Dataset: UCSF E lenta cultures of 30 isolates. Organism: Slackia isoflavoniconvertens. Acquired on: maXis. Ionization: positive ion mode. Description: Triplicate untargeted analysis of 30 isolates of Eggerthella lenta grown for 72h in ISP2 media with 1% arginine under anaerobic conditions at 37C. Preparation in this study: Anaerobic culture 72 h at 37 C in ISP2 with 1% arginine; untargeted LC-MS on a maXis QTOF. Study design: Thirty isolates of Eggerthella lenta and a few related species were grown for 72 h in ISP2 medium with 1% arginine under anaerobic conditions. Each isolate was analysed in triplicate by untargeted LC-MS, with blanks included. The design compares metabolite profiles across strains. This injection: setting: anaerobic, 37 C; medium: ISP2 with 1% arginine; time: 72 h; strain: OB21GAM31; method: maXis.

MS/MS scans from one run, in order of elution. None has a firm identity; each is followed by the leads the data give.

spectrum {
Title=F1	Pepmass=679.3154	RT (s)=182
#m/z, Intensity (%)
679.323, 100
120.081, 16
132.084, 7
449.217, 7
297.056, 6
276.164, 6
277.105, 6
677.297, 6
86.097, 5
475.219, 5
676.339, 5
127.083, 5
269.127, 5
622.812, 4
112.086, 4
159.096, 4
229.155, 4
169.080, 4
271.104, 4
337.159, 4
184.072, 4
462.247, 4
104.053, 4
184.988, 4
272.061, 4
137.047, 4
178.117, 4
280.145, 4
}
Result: By mass alone: 120.081 C8H10N+, 86.097 C5H12N+. Possible markers: 120.081 (phenylalanine immonium).

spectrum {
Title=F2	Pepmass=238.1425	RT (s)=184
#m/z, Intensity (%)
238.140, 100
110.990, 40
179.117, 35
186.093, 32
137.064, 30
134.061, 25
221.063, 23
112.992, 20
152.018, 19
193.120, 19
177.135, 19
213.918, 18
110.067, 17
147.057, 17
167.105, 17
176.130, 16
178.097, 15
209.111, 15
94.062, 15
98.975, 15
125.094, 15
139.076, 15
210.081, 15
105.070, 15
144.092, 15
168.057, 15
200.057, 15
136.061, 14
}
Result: Composition C11H21NNaO3+; not identified further. This ion alone may not settle the call.

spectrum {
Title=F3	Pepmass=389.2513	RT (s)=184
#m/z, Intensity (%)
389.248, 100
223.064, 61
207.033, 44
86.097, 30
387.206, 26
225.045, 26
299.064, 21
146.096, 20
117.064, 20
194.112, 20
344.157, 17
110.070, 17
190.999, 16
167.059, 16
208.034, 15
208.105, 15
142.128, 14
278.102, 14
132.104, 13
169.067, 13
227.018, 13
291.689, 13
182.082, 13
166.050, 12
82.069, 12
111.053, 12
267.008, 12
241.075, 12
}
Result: By mass alone: 86.097 C5H12N+. Possible markers: 86.097 (leucine or isoleucine immonium).

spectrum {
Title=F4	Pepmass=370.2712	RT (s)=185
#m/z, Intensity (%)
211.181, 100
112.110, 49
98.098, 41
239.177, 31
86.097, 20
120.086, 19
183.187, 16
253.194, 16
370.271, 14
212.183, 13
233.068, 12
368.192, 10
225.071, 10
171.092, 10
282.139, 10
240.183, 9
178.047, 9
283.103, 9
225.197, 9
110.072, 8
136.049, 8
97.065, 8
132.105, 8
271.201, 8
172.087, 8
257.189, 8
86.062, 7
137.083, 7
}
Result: Composition C19H36N3O4+; not identified further. A better scan would help confirm this.

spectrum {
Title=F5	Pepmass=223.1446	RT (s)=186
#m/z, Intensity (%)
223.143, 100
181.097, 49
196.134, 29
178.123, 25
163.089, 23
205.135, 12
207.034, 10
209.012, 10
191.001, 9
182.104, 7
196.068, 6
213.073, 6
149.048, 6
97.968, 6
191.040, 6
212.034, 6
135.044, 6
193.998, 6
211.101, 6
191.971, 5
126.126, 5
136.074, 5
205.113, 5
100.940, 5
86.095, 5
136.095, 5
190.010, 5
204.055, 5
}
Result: Composition C12H19N2O2+; not identified further.

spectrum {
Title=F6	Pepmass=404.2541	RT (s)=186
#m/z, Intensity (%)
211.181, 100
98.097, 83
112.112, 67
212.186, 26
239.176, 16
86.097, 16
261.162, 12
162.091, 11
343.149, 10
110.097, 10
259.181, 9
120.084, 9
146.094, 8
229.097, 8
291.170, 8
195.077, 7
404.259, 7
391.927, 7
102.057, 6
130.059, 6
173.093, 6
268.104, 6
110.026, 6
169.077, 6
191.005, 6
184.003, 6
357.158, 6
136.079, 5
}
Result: Tentatively CC(C)C(N)C(=O)NCC1CCC(C(=O)NC(Cc2ccccc2)C(=O)O)CC1 (C22H33N3O4, [M+H]+). A better scan would help confirm this. Estimated probability 0.65.
Assigned peaks: 86.097 = C5H12N+ | 98.097 = C6H12N+ | 110.097 = C7H12N+ | 112.112 = C7H14N+ | 162.091 = C10H12NO+ | 169.077 = C11H9N2+ | 173.093 = C7H13N2O3+ | 195.077 = C9H11N2O3+ | 211.181 = C12H23N2O+ | 229.097 = C13H13N2O2+ | 239.176 = C13H23N2O2+ | 259.181 = C16H23N2O+ | 261.162 = C15H21N2O2+ | 291.170 = C16H23N2O3+ | 404.259 = C22H34N3O4+ precursor
Structure candidates for C22H33N3O4 [M+H]+, most likely first: CC(C)C(N)C(=O)NCC1CCC(C(=O)NC(Cc2ccccc2)C(=O)O)CC1 0.65 | other 0.35

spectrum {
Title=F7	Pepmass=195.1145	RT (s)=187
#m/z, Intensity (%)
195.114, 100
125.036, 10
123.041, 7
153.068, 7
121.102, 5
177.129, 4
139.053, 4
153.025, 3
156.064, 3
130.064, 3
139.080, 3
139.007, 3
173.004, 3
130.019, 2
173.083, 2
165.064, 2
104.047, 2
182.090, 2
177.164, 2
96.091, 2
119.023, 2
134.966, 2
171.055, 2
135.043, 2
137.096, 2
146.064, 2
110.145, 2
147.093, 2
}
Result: Ion formula probably C10H15N2O2+. A better scan would help confirm this.

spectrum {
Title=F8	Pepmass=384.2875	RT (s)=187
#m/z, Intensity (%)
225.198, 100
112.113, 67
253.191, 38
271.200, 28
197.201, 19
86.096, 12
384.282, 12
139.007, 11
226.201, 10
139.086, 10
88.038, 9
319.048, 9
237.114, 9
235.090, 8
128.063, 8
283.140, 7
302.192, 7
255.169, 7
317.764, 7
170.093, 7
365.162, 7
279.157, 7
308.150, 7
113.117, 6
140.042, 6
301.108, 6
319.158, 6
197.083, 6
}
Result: Likely formula C20H37N3O4 ([M+H]+, ion C20H38N3O4+). Likely class: Carboxylic acids and derivatives. Estimated probability 0.83.
Assigned peaks: 86.096 = C5H12N+ | 112.113 = C7H14N+ | 139.086 = C7H11N2O+ | 170.093 = C7H12N3O2+ | 197.201 = C12H25N2+ | 225.198 = C13H25N2O+ | 253.191 = C14H25N2O2+ | 271.200 = C14H27N2O3+ | 384.282 = C20H38N3O4+ precursor
Structure candidates for C20H37N3O4 [M+H]+, most likely first: CCC(C)C(N)C(=O)NCC1CCC(C(=O)NC(C(=O)O)C(C)CC)CC1 0.29 | CCC(C)C(N)C(=O)NCC1CCC(C(=O)NC(CC(C)C)C(=O)O)CC1 0.18 | CCC(C)C(NC(=O)C1CCC(CNC(=O)C(N)CC(C)C)CC1)C(=O)O 0.11 | CC(C)CC(N)C(=O)NCC1CCC(C(=O)NC(CC(C)C)C(=O)O)CC1 0.06 | other 0.36

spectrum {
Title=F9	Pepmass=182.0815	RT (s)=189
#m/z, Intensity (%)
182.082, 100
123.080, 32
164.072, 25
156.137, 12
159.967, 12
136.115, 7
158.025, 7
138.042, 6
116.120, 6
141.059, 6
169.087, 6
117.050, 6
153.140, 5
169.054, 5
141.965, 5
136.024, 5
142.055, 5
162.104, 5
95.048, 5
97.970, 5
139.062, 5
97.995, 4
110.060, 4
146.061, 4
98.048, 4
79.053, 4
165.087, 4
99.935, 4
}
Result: Composition C9H12NO3+; not identified further.

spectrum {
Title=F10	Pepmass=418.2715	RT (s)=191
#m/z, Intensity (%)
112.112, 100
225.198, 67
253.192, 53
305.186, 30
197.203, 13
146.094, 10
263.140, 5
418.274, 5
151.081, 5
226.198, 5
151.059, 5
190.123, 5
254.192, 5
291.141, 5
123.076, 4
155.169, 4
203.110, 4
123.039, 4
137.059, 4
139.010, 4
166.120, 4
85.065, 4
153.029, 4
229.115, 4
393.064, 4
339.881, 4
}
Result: Ion formula probably C23H36N3O4+. Estimated probability 0.51.
Assigned peaks: 85.065 = C5H9O+ | 112.112 = C7H14N+ | 123.076 = C3H11N2O3+ | 190.123 = C12H16NO+ | 225.198 = C13H25N2O+ | 253.192 = C14H25N2O2+ | 254.192 = C18H24N+ | 263.140 = C14H19N2O3+ | 305.186 = C17H25N2O3+ | 418.274 = C23H36N3O4+ precursor

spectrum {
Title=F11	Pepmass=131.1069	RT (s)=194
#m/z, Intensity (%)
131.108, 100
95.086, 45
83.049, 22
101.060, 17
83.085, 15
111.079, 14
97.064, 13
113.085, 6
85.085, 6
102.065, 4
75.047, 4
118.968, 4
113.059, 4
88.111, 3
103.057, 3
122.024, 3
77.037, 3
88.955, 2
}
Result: Likely formula C7H14O2 ([M+H]+, ion C7H15O2+). A better scan would help confirm this. Estimated probability 0.81.
Assigned peaks: 83.049 = C5H7O+ | 83.085 = C6H11+ | 95.086 = C7H11+ | 97.064 = C6H9O+ | 101.060 = C5H9O2+ | 131.108 = C7H15O2+ precursor
Structure candidates for C7H14O2 [M+H]+, most likely first: 2-methylbutyl acetate, CCC(C)COC(C)=O 0.31 | 2,5-dimethyloxan-4-ol, CC1CC(O)C(C)CO1 0.07 | 2-(2-hydroxypropan-2-yl)-1-methylcyclopropan-1-ol, CC(C)(O)C1CC1(C)O 0.06 | other 0.56

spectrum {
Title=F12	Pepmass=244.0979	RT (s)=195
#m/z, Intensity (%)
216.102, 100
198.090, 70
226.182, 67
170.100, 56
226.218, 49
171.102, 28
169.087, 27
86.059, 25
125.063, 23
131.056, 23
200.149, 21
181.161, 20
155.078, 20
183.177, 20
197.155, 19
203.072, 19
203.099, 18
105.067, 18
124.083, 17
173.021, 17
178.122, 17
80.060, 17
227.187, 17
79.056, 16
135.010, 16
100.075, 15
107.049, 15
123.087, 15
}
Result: Likely formula C14H13NO3 ([M+H]+, ion C14H14NO3+). Some main peaks are unassigned, so the spectrum may be mixed.

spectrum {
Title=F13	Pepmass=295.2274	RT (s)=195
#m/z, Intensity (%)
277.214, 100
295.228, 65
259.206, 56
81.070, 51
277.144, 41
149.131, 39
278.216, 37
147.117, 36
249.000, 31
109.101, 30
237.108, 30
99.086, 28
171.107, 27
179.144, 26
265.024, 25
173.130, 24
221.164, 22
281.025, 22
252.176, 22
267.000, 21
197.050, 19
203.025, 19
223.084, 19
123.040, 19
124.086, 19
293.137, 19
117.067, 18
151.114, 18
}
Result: Composition C18H31O3+; not identified further. Some main peaks are unassigned, so the spectrum may be mixed.

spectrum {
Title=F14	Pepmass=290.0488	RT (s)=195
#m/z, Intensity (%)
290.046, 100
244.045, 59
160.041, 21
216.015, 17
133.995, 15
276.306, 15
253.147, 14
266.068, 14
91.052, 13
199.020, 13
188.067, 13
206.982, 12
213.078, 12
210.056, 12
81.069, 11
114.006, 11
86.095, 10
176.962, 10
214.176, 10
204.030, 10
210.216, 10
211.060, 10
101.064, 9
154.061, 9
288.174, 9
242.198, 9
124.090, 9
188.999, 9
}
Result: By mass alone: 154.061 C6H8N3O2+.

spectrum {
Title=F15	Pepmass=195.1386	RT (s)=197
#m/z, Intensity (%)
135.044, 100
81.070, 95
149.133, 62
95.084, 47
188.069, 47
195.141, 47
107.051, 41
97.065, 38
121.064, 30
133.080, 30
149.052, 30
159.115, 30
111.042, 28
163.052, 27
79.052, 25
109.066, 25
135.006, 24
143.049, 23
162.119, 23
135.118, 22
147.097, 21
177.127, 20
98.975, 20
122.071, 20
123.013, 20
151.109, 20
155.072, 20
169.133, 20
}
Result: Mass differences fit H2O to 177.127, CH2O2 to 149.133, C2H4O2 to 135.118. By mass alone: 149.133 C11H17+, 81.070 C6H9+.

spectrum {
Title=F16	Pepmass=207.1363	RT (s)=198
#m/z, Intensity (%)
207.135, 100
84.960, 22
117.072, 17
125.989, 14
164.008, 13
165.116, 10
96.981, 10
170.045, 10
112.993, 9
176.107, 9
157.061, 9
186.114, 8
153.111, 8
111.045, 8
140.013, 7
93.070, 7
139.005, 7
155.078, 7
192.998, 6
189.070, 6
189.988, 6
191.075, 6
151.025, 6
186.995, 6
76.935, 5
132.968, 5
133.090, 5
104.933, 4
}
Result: No annotation.

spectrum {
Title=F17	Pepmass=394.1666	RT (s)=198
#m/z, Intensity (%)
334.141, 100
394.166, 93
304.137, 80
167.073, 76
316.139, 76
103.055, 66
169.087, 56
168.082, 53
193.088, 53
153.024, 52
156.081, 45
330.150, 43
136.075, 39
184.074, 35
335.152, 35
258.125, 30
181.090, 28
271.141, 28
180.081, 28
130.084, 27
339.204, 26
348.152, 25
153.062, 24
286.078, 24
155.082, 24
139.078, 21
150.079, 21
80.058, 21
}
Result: Mass differences fit CH2O2 + H2O to 330.150. By mass alone: 156.081 C11H10N+, 103.055 C8H7+.

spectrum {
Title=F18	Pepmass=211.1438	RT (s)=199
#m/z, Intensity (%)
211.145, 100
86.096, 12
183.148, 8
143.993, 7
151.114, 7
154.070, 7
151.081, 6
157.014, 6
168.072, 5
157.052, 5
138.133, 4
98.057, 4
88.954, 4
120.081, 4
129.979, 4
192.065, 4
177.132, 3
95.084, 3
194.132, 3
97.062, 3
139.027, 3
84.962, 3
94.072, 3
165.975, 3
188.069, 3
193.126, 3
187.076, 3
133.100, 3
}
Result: Composition C11H19N2O2+; not identified further. A better scan would help confirm this.

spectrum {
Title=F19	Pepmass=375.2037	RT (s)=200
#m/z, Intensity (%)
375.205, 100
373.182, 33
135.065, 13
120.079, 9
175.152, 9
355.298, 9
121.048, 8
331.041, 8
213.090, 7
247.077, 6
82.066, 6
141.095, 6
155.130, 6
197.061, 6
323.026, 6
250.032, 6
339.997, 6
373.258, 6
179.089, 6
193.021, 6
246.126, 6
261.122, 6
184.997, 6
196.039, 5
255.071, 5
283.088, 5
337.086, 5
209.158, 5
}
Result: Ion formula probably C22H28N2NaO2+. This ion alone may not settle the call.
